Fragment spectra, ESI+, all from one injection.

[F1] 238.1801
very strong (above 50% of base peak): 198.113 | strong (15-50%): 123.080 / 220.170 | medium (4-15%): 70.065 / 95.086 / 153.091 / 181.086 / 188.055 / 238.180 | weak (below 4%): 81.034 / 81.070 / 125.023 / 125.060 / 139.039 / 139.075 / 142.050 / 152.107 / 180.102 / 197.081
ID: Ion formula C14H24NO2+; adduct and structure open. A better scan would help confirm this. Much of the strong signal is not assigned to this ion. It comes off at 4.5 min.

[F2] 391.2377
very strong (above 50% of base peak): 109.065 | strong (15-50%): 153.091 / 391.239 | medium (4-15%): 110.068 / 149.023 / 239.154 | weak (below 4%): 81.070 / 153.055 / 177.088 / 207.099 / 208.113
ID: Best ion formula, uncertain: C25H31N2O2+. It comes off at 4.5 min.
Annotated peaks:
m/z 391.239 C25H31N2O2+ (precursor)
m/z 239.154 C16H19N2+
m/z 153.091 C9H13O2+
m/z 109.065 C7H9O+

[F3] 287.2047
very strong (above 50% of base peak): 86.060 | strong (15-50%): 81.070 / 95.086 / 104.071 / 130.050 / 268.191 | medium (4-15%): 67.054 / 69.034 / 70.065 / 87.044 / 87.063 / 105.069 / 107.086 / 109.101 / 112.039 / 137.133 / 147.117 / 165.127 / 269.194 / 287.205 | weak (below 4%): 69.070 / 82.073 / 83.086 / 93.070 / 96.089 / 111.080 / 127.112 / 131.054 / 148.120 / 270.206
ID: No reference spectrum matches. Formula: undetermined. Small ions: 137.133 C10H17+, 109.101 C8H13+, 104.071 C4H10NO2+, 95.086 C7H11+, 87.044 C4H7O2+, 86.060 C4H8NO+, 81.070 C6H9+, 70.065 C4H8N+. It comes off at 4.4 min.

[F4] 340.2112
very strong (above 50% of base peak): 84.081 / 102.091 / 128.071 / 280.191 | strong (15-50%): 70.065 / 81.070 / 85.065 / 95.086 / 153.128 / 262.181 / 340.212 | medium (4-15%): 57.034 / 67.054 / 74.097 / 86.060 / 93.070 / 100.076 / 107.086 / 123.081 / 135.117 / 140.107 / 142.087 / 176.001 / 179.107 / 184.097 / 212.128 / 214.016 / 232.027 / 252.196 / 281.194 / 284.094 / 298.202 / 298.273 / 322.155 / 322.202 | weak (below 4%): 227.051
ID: Best ion formula, uncertain: C18H30NO5+. It comes off at 4.4 min.
Annotated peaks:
m/z 340.212 C18H30NO5+ (precursor)
m/z 322.202 C18H28NO4+ (loss of H2O)
m/z 298.202 C16H28NO4+ (loss of C2H2O)
m/z 280.191 C16H26NO3+ (loss of C2H4O2)
m/z 262.181 C16H24NO2+ (loss of C2H6O3)
m/z 252.196 C15H26NO2+ (loss of C3H4O3)
m/z 212.128 C11H18NO3+
m/z 184.097 C9H14NO3+
m/z 179.107 C11H15O2+
m/z 153.128 C10H17O+
m/z 142.087 C7H12NO2+
m/z 140.107 C8H14NO+
m/z 135.117 C10H15+
m/z 128.071 C6H10NO2+
m/z 123.081 C8H11O+
m/z 107.086 C8H11+
m/z 102.091 C5H12NO+
m/z 100.076 C5H10NO+
m/z 95.086 C7H11+
m/z 93.070 C7H9+
m/z 86.060 C4H8NO+
m/z 85.065 C5H9O+
m/z 84.081 C5H10N+
m/z 81.070 C6H9+
m/z 74.097 C4H12N+
m/z 70.065 C4H8N+
m/z 67.054 C5H7+
m/z 57.034 C3H5O+

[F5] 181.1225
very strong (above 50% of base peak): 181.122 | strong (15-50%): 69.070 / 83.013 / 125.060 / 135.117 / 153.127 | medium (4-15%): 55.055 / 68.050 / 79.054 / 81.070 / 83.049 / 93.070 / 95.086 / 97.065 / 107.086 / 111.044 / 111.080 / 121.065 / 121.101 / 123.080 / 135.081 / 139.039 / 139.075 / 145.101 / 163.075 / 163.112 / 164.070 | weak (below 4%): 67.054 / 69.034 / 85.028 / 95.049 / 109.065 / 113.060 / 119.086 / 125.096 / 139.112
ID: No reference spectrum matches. Formula: undetermined. Precursor loses CO to 153.127, CH2O2 to 135.117, C4H8 to 125.060, C2H4O2 to 121.101. Small ions: 163.112 C11H15O+, 153.127 C10H17O+, 139.112 C9H15O+, 139.075 C8H11O2+, 135.117 C10H15+, 135.081 C9H11O+, 125.096 C8H13O+, 125.060 C7H9O2+, 123.080 C8H11O+, 121.101 C9H13+, 121.065 C8H9O+, 119.086 C9H11+, 113.060 C6H9O2+, 111.080 C7H11O+, 111.044 C6H7O2+, 109.065 C7H9O+, 107.086 C8H11+, 97.065 C6H9O+, 95.086 C7H11+, 95.049 C6H7O+, 93.070 C7H9+, 85.028 C4H5O2+, 83.049 C5H7O+, 83.013 C4H3O2+, 81.070 C6H9+, 79.054 C6H7+, 69.070 C5H9+, 69.034 C4H5O+, 67.054 C5H7+, 55.055 C4H7+. It comes off at 4.5 min.

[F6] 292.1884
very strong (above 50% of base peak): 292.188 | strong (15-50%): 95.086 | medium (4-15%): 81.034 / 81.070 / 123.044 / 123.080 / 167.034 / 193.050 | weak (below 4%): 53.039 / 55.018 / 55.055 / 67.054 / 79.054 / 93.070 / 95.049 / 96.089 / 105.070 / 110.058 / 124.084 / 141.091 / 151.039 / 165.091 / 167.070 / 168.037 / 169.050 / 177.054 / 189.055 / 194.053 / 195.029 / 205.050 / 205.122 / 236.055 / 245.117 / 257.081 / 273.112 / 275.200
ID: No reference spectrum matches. Formula: undetermined. Small ions: 141.091 C8H13O2+, 123.080 C8H11O+, 95.086 C7H11+, 95.049 C6H7O+, 93.070 C7H9+, 81.070 C6H9+, 81.034 C5H5O+, 79.054 C6H7+, 67.054 C5H7+, 55.055 C4H7+, 55.018 C3H3O+, 53.039 C4H5+. It comes off at 4.5 min.

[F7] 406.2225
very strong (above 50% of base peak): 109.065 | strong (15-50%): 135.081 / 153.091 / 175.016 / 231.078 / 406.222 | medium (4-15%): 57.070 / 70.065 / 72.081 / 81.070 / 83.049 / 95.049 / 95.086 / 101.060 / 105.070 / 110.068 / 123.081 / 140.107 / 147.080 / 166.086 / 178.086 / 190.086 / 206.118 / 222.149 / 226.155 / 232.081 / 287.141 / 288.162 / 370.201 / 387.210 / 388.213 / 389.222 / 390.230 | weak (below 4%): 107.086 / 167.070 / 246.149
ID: Best ion formula, uncertain: C22H32NO6+. It comes off at 4.4 min.
Annotated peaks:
m/z 406.222 C22H32NO6+ (precursor)
m/z 388.213 C22H30NO5+ (loss of H2O)
m/z 370.201 C22H28NO4+ (loss of 2 H2O)
m/z 222.149 C13H20NO2+
m/z 206.118 C12H16NO2+
m/z 190.086 C11H12NO2+
m/z 178.086 C10H12NO2+
m/z 166.086 C9H12NO2+
m/z 153.091 C9H13O2+
m/z 147.080 C10H11O+
m/z 135.081 C9H11O+
m/z 123.081 C8H11O+
m/z 109.065 C7H9O+
m/z 105.070 C8H9+
m/z 101.060 C5H9O2+
m/z 95.086 C7H11+
m/z 95.049 C6H7O+
m/z 83.049 C5H7O+
m/z 81.070 C6H9+
m/z 57.070 C4H9+

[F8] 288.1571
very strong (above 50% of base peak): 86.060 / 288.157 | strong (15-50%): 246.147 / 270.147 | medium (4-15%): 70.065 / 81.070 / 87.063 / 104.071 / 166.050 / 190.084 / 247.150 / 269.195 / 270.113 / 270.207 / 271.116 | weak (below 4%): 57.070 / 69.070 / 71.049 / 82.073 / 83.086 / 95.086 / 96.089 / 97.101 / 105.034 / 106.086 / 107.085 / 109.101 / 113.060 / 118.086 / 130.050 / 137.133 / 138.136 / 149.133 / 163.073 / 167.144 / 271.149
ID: C15H23NNaO3+; most likely C15H23NO3 as [M+Na]+. No structure assigned. It comes off at 4.3 min.
Annotated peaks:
m/z 288.157 C15H23NNaO3+ (precursor)
m/z 270.147 C15H21NNaO2+ (loss of H2O)
m/z 246.147 C13H21NNaO2+ (loss of C2H2O)
m/z 190.084 C9H13NNaO2+ (loss of C6H10O)
m/z 166.050 C8H8NO3+
m/z 163.073 C8H12NaO2+
m/z 130.050 C5H8NO3+
m/z 113.060 C6H9O2+
m/z 104.071 C4H10NO2+
m/z 95.086 C7H11+
m/z 86.060 C4H8NO+
m/z 83.086 C6H11+
m/z 81.070 C6H9+
m/z 70.065 C4H8N+

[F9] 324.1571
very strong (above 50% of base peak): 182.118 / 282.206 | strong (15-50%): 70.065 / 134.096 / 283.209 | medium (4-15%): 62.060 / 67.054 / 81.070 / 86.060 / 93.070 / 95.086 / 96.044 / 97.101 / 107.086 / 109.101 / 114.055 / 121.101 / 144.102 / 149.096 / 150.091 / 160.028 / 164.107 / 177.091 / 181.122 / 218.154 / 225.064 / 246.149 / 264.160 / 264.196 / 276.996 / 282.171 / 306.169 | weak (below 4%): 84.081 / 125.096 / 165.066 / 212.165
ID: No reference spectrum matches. Formula: undetermined. Small ions: 164.107 C10H14NO+, 150.091 C9H12NO+, 149.096 C10H13O+, 144.102 C7H14NO2+, 134.096 C9H12N+, 121.101 C9H13+, 114.055 C5H8NO2+, 107.086 C8H11+, 96.044 C5H6NO+, 95.086 C7H11+, 86.060 C4H8NO+, 81.070 C6H9+, 70.065 C4H8N+, 62.060 C2H8NO+. Commonly read as 70.065 (proline immonium), though other structures fit. It comes off at 4.4 min.

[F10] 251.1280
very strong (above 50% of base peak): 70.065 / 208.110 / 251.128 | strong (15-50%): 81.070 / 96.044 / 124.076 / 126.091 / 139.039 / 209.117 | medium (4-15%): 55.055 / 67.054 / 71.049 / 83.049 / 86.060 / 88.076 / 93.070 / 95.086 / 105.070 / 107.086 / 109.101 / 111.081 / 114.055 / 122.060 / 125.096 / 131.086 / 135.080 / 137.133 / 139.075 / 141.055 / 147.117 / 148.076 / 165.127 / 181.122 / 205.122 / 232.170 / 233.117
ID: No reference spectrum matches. Formula: undetermined. Precursor loses H2O to 233.117, C2H2O to 209.117. Small ions: 165.127 C11H17O+, 147.117 C11H15+, 141.055 C7H9O3+, 139.039 C7H7O3+, 137.133 C10H17+, 131.086 C10H11+, 126.091 C7H12NO+, 125.096 C8H13O+, 114.055 C5H8NO2+, 111.081 C7H11O+, 109.101 C8H13+, 107.086 C8H11+, 105.070 C8H9+, 95.086 C7H11+, 88.076 C4H10NO+, 86.060 C4H8NO+, 83.049 C5H7O+, 81.070 C6H9+, 71.049 C4H7O+, 70.065 C4H8N+, 67.054 C5H7+, 55.055 C4H7+. Commonly read as 70.065 (proline immonium), though other structures fit. It comes off at 4.5 min.

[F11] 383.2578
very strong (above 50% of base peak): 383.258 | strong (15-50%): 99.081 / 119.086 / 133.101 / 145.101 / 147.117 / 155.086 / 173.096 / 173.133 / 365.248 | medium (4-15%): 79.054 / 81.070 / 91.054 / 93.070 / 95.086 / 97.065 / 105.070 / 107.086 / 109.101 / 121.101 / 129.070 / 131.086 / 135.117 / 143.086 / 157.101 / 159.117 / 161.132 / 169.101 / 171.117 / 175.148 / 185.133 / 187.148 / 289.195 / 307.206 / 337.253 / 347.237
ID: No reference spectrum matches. Formula: undetermined. Precursor loses H2O to 365.248, 2 H2O to 347.237, CH2O2 to 337.253. Small ions: 173.133 C13H17+, 171.117 C13H15+, 169.101 C13H13+, 161.132 C12H17+, 159.117 C12H15+, 157.101 C12H13+, 155.086 C12H11+, 147.117 C11H15+, 145.101 C11H13+, 143.086 C11H11+, 135.117 C10H15+, 133.101 C10H13+, 131.086 C10H11+, 129.070 C10H9+, 121.101 C9H13+, 119.086 C9H11+, 109.101 C8H13+, 107.086 C8H11+, 105.070 C8H9+, 99.081 C6H11O+, 97.065 C6H9O+, 95.086 C7H11+, 93.070 C7H9+, 91.054 C7H7+, 81.070 C6H9+, 79.054 C6H7+. Commonly read as 91.054 (benzyl or tropylium), though other structures fit. It comes off at 4.4 min.

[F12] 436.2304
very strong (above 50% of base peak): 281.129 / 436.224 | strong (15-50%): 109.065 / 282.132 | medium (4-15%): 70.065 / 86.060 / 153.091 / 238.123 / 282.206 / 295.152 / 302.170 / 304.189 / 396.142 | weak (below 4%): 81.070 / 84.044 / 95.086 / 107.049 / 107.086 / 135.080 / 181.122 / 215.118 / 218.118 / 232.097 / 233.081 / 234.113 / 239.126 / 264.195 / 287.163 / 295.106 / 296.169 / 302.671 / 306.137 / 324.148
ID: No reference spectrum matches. Formula: undetermined. Precursor loses C5H8O4 to 304.189. Small ions: 109.065 C7H9O+, 86.060 C4H8NO+, 70.065 C4H8N+. It comes off at 4.4 min.

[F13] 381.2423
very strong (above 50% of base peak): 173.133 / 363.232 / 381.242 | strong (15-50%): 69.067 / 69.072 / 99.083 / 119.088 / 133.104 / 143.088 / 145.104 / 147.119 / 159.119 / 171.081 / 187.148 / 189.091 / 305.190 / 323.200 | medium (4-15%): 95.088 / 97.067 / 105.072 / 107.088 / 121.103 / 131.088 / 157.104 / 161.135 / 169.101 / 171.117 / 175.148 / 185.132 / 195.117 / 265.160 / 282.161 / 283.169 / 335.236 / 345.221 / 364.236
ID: Ion formula C25H33O3+; adduct and structure open. A better scan would help confirm this. It comes off at 4.5 min.
Annotated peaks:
m/z 381.242 C25H33O3+ (precursor)
m/z 363.232 C25H31O2+ (loss of H2O)
m/z 345.221 C25H29O+ (loss of 2 H2O)
m/z 335.236 C24H31O+ (loss of CH2O2)
m/z 323.200 C22H27O2+ (loss of C3H6O)
m/z 305.190 C22H25O+ (loss of C3H8O2)
m/z 283.169 C19H23O2+ (loss of C6H10O)
m/z 282.161 C19H22O2+•
m/z 195.117 C15H15+
m/z 189.091 C12H13O2+
m/z 187.148 C14H19+
m/z 185.132 C14H17+
m/z 175.148 C13H19+
m/z 173.133 C13H17+
m/z 171.117 C13H15+
m/z 171.081 C12H11O+
m/z 169.101 C13H13+

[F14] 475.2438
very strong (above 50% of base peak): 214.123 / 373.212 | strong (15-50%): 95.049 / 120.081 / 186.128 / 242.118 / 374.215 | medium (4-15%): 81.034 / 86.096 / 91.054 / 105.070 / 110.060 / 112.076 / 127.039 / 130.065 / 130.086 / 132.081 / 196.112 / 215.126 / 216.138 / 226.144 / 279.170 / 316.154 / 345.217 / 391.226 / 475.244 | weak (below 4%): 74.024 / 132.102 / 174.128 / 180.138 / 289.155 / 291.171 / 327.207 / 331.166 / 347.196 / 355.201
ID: Best ion formula, uncertain: C25H35N2O7+. It comes off at 4.4 min.
Annotated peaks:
m/z 475.244 C25H35N2O7+ (precursor)
m/z 373.212 C21H29N2O4+
m/z 345.217 C20H29N2O3+
m/z 316.154 C18H22NO4+
m/z 279.170 C15H23N2O3+
m/z 242.118 C15H16NO2+
m/z 226.144 C12H20NO3+
m/z 216.138 C14H18NO+
m/z 214.123 C14H16NO+
m/z 196.112 C14H14N+
m/z 186.128 C13H16N+
m/z 132.081 C9H10N+
m/z 130.086 C6H12NO2+
m/z 130.065 C9H8N+
m/z 127.039 C6H7O3+
m/z 120.081 C8H10N+
m/z 112.076 C6H10NO+
m/z 110.060 C6H8NO+
m/z 105.070 C8H9+
m/z 95.049 C6H7O+
m/z 91.054 C7H7+
m/z 86.096 C5H12N+
m/z 81.034 C5H5O+

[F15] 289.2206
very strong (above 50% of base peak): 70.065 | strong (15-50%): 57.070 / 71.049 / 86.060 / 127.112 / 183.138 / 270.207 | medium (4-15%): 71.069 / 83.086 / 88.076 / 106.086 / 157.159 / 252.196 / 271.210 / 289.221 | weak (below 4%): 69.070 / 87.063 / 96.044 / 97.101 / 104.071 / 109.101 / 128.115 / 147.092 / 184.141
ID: Best ion formula, uncertain: C15H30NO4+. The selected precursor is its M+1 isotope peak. It comes off at 4.5 min.

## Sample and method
Source given for the study: Alternaria
Acquired on: Q Exactive
Run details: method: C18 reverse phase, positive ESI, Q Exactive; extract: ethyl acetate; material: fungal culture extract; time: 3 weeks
Title: Chemical and Genetic Fungal Diversity
